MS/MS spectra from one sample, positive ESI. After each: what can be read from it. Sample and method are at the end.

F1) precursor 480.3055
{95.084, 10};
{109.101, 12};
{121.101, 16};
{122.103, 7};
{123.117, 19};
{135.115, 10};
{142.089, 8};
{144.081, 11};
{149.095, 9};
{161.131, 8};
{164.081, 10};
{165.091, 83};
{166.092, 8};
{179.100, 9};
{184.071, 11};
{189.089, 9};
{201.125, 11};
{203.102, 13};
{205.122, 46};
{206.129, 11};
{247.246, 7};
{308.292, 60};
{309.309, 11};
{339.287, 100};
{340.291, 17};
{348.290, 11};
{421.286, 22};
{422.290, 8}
Precursor loses C2H8NO4P to 339.287. The ion is C23H47NO7P+. Retention 437 s.

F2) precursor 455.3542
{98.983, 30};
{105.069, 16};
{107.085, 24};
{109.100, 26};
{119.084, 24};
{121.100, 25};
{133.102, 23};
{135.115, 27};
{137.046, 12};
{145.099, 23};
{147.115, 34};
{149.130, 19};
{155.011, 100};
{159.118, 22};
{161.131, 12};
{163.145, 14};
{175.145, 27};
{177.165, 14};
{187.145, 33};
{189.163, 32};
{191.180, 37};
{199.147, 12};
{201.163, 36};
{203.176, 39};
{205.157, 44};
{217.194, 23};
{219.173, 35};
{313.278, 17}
Low-mass fragments fit 121.100 C9H13+, 109.100 C8H13+, 107.085 C8H11+. Retention 437 s.

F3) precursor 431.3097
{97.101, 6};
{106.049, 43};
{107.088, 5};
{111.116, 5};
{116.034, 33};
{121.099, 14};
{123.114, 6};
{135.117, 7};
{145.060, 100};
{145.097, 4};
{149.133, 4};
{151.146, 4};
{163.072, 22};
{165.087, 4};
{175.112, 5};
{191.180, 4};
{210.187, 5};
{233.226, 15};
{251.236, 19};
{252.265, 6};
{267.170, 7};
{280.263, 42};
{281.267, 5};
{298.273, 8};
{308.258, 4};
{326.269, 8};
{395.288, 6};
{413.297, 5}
Tentatively N-3-hydroxy-13-methyl-hexadecanoyl glycyl-serine, CC(C)CCCCCCCCCCCC(O)CC(=O)NCC(=O)NC(CO)C(=O)O or a related isomer (C22H42N2O6, [M+H]+). Retention 442 s.
Chance of each structure for C22H42N2O6 [M+H]+: N-3-hydroxy-13-methyl-hexadecanoyl glycyl-serine, CC(C)CCCCCCCCCCCC(O)CC(=O)NCC(=O)NC(CO)C(=O)O (0.63); CCCCCCCCCCCCCCC(O)CC(=O)NCC(=O)NC(CO)C(=O)O (in silico) (0.04); not listed (0.33)

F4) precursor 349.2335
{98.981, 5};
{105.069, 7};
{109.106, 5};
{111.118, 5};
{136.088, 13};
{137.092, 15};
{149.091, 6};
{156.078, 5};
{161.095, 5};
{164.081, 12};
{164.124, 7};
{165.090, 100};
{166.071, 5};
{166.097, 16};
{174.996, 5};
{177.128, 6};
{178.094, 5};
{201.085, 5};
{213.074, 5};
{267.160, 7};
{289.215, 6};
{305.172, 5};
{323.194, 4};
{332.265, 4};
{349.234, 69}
C19H34NaO4+; most likely C19H34O4 as [M+Na]+. No structure assigned. Likely class: Fatty Acyls. This ion alone may not settle the call. Retention 443 s.

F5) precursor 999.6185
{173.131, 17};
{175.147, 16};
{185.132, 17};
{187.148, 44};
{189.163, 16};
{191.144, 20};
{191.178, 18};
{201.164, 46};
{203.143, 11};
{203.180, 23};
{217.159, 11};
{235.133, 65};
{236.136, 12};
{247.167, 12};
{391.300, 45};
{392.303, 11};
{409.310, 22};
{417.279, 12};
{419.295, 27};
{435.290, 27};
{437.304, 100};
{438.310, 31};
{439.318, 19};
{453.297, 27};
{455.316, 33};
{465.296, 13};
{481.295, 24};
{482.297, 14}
Low-mass fragments fit 173.131 C13H17+. Retention 444 s.

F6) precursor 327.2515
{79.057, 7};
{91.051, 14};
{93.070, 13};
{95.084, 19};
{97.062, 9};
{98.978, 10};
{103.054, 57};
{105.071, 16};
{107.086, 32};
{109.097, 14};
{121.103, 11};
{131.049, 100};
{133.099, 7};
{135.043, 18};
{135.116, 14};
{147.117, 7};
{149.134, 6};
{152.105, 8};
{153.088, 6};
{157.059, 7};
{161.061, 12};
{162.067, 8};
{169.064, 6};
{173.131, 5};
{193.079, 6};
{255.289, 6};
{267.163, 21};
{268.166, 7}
C19H35O4+; most likely C19H34O4 as [M+H]+. No structure assigned. This scan alone may not settle the call. Retention 444 s.
Chance of each structure for C19H34O4 [M+H]+: Avocadyne Acetate, C#CCCCCCCCCCCCC(O)CC(O)COC(C)=O (0.30); 1,2-dihydroxyheptadec-16-yn-4-yl acetate, C#CCCCCCCCCCCCC(CC(O)CO)OC(C)=O (0.04); not listed (0.66)

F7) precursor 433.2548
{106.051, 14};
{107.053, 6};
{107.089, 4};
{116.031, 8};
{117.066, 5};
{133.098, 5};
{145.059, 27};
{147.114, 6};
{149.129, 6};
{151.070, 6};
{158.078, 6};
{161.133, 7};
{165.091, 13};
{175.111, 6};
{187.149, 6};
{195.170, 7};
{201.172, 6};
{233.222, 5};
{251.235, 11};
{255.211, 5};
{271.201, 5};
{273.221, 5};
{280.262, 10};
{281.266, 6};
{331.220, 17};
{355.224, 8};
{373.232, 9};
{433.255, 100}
Ion formula probably C23H38NaO6+. Retention 445 s.

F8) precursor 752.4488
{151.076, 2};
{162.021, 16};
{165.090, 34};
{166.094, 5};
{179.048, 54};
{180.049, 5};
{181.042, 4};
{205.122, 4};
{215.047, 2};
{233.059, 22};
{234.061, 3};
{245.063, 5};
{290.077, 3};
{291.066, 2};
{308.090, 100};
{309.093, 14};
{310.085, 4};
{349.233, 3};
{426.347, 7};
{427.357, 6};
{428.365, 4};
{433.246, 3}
C39H66N3O9S+; most likely C39H65N3O9S as [M+H]+. No structure assigned. Retention 446 s.

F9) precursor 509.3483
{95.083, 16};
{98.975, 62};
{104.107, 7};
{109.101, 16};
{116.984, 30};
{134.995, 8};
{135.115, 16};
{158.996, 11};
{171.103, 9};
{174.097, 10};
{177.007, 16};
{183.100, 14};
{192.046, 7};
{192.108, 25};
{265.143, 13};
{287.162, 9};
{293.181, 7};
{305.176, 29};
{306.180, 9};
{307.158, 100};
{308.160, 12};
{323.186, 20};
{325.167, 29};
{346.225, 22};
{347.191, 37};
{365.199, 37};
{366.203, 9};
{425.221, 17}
Low-mass fragments fit 109.101 C8H13+, 104.107 C5H14NO+. Retention 450 s.

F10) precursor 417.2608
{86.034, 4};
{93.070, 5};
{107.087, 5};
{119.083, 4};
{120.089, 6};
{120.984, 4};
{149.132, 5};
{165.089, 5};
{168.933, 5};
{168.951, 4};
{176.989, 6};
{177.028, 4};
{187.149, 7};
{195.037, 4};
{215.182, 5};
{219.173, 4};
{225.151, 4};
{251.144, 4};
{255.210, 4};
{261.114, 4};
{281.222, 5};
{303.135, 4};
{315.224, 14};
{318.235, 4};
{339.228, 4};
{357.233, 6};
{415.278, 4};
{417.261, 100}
Precursor loses C6H10O5 to 255.210. Ion formula probably C23H38NaO5+. This scan alone may not settle the call. Retention 452 s.

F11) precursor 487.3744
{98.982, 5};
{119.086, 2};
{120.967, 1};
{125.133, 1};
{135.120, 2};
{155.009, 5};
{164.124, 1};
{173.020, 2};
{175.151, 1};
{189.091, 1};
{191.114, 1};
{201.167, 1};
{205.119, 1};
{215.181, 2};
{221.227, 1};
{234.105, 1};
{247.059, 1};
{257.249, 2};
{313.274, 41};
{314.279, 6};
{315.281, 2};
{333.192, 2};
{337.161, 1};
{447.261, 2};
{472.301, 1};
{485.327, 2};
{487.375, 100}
C29H52NaO4+; most likely C29H52O4 as [M+Na]+. No structure assigned. This ion alone may not settle the call. Retention 455 s.

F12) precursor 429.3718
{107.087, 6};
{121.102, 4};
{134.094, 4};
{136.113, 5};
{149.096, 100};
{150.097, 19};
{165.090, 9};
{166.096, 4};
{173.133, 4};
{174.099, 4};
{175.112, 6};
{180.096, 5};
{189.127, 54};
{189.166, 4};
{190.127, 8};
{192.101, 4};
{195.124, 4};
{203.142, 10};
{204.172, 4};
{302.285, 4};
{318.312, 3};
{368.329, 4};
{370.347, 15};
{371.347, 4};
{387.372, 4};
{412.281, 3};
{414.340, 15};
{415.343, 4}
The ion is C29H49O2+. This scan alone may not settle the call. Retention 456 s.

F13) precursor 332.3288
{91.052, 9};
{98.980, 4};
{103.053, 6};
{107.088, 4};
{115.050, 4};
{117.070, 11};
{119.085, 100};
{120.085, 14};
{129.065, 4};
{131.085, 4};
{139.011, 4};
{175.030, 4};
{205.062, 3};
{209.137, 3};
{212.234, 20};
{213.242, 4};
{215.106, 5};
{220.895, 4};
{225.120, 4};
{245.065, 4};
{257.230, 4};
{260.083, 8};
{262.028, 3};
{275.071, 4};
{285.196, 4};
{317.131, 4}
Tentatively dodecyl-[(4-ethylphenyl)methyl]-dimethylazanium, CCCCCCCCCCCC[N+](C)(C)Cc1ccc(CC)cc1 or a related isomer (C23H42N, [M]+). This scan alone may not settle the call. Retention 456 s.
Chance of each structure for C23H42N [M]+: dodecyl-[(4-ethylphenyl)methyl]-dimethylazanium, CCCCCCCCCCCC[N+](C)(C)Cc1ccc(CC)cc1 (0.67); not listed (0.33)

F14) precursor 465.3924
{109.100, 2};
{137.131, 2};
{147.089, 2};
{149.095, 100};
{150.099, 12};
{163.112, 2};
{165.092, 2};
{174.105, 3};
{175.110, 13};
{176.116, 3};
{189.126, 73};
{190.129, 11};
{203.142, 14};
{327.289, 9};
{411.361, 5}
C29H53O4+; most likely C29H52O4 as [M+H]+. No structure assigned. Retention 457 s.

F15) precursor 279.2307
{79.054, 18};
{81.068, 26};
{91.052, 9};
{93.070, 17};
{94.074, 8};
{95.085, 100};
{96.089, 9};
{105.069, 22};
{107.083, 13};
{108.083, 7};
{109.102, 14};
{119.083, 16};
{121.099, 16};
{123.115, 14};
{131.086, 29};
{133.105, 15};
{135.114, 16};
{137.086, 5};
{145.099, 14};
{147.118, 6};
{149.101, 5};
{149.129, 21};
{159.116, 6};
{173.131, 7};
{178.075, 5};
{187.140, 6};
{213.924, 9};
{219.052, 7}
The ion is C18H31O2+. This scan alone may not settle the call. Retention 457 s.

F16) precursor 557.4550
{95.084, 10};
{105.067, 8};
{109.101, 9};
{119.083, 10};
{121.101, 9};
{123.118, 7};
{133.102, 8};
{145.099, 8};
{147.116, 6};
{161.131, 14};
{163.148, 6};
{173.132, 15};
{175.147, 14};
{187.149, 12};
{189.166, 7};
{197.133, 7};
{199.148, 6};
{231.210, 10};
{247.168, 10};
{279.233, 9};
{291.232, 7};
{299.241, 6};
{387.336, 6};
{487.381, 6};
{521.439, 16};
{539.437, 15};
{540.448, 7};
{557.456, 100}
Ion formula probably C36H61O4+. This scan alone may not settle the call. Retention 459 s.

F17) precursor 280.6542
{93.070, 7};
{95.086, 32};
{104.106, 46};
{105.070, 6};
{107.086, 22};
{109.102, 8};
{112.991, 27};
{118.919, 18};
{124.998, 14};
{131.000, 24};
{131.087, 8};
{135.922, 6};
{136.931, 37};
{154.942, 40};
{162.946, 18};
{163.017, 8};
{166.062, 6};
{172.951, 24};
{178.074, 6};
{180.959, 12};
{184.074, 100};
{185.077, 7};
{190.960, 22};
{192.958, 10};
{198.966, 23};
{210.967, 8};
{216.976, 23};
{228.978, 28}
Reads as inorganic or metal-containing ion. This scan alone may not settle the call. Retention 462 s.

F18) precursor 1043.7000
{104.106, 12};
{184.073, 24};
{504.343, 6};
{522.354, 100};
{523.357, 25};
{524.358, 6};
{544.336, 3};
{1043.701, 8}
The ion is C52H105N2O14P2+. Much of the strong signal is not assigned to this ion. Retention 463 s.

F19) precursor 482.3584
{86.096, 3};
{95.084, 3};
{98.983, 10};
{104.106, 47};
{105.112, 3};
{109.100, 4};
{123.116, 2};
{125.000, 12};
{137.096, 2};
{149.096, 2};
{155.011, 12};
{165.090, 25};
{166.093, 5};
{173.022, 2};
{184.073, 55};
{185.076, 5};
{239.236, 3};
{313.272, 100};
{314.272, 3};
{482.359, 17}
A weak lead: PC O-16:0, C24H52NO6P, [M+H]+. Retention 463 s.

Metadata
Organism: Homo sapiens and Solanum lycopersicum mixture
Acquired on: maXis
Material: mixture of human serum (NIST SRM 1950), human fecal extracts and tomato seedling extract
Serum percent: 0
Extract: 70/30 methanol/water, SPE Oasis HLB
Study: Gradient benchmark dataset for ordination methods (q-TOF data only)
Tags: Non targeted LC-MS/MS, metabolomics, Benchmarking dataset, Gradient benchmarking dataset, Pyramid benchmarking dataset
